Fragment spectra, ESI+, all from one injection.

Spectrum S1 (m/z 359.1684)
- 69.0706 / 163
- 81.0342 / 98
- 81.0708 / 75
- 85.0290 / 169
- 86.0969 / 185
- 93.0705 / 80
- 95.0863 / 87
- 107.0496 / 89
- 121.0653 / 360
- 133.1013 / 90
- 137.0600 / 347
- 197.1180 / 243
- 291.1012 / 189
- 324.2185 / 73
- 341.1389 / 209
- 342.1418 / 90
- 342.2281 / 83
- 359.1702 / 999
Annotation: Small ions: 121.0653 C8H9O+, 107.0496 C7H7O+, 95.0863 C7H11+, 93.0705 C7H9+, 86.0969 C5H12N+, 85.0290 C4H5O2+, 81.0708 C6H9+, 81.0342 C5H5O+, 69.0706 C5H9+. tR 10.6 min.

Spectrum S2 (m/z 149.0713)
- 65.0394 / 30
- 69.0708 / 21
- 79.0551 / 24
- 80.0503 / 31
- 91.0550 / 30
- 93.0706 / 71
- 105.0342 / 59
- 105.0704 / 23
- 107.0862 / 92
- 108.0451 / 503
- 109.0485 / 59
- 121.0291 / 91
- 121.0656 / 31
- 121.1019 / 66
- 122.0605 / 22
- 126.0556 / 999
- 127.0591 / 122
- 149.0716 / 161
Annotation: Ion formula probably C8H9N2O+. Some main peaks are unassigned, so the spectrum may be mixed. tR 10.6 min.

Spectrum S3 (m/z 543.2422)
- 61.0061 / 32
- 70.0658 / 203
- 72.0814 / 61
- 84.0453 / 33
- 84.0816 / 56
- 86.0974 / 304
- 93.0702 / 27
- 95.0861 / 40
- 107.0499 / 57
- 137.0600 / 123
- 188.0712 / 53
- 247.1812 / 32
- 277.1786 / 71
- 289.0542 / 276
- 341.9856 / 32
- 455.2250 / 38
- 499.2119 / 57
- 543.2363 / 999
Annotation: Small ions: 107.0499 C7H7O+, 95.0861 C7H11+, 93.0702 C7H9+, 86.0974 C5H12N+, 84.0816 C5H10N+, 84.0453 C4H6NO+, 72.0814 C4H10N+, 70.0658 C4H8N+. tR 10.6 min.

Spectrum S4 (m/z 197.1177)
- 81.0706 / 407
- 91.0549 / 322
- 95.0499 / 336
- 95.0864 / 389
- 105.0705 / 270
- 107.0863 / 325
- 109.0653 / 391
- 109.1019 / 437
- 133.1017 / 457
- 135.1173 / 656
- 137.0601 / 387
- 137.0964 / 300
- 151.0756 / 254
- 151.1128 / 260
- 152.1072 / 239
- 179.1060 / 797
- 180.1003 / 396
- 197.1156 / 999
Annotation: Neutral losses: CH2O2 to 151.1128, C2H6O to 151.0756, C2H4O2 to 137.0964, CH2O2 + H2O to 133.1017. Small ions: 151.1128 C10H15O+, 135.1173 C10H15+, 133.1017 C10H13+, 109.1019 C8H13+, 109.0653 C7H9O+, 107.0863 C8H11+, 105.0705 C8H9+, 95.0864 C7H11+, 95.0499 C6H7O+, 91.0549 C7H7+, 81.0706 C6H9+. tR 10.7 min.

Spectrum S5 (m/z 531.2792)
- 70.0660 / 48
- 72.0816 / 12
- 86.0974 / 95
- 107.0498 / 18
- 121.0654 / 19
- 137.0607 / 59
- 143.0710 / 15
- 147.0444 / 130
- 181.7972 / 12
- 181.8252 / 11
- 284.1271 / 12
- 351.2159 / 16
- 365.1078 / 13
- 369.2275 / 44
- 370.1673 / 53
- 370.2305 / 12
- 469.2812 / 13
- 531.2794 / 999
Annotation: Ion formula probably C22H39N6O9+. The call may need more than this one scan. (p = 0.62). tR 10.6 min.
Peak formulas, by exact mass: 531.2794 precursor; 369.2275 C16H29N6O4+; 365.1078 C10H17N6O9+; 351.2159 C16H27N6O3+; 147.0444 C9H7O2+; 143.0710 C7H11O3+; 137.0607 C8H9O2+; 121.0654 C8H9O+; 107.0498 C7H7O+; 86.0974 C5H12N+; 72.0816 C4H10N+; 70.0660 C4H8N+

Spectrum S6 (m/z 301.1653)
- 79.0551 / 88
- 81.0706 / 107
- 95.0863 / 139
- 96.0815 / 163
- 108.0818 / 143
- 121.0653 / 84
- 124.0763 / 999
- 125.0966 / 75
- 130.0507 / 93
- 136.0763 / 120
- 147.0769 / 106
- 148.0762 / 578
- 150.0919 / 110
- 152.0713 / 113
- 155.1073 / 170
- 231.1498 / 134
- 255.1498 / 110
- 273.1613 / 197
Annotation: Neutral losses: C6H10O4 to 155.1073. Small ions: 155.1073 C9H15O2+, 152.0713 C8H10NO2+, 150.0919 C9H12NO+, 148.0762 C9H10NO+, 136.0763 C8H10NO+, 125.0966 C8H13O+, 124.0763 C7H10NO+, 121.0653 C8H9O+, 108.0818 C7H10N+, 96.0815 C6H10N+, 95.0863 C7H11+, 81.0706 C6H9+, 79.0551 C6H7+. tR 10.6 min.

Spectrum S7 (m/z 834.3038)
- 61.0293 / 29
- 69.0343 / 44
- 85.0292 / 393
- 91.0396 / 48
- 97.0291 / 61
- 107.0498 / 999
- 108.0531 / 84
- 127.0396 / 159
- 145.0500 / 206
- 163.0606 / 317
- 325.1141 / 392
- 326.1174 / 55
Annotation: Ion formula probably C36H52NO21+. (p = 0.53). tR 10.7 min.
Peak formulas, by exact mass: 325.1141 C12H21O10+; 163.0606 C6H11O5+; 145.0500 C6H9O4+; 127.0396 C6H7O3+; 107.0498 C7H7O+; 97.0291 C5H5O2+; 91.0396 C3H7O3+; 85.0292 C4H5O2+; 69.0343 C4H5O+

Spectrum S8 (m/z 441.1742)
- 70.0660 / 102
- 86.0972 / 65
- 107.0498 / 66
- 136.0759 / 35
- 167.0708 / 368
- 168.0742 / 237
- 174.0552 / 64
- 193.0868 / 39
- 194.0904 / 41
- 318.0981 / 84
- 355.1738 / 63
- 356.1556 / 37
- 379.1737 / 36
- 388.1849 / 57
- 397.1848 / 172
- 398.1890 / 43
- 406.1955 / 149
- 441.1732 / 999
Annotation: Neutral losses: CO2 to 397.1848, C3H2O3 to 355.1738. Small ions: 107.0498 C7H7O+, 86.0972 C5H12N+, 70.0660 C4H8N+. tR 10.7 min.

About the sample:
Sample origin: Cyrtopodium glutiniferum
Mass spectrometer: Q Exactive Plus
Preparation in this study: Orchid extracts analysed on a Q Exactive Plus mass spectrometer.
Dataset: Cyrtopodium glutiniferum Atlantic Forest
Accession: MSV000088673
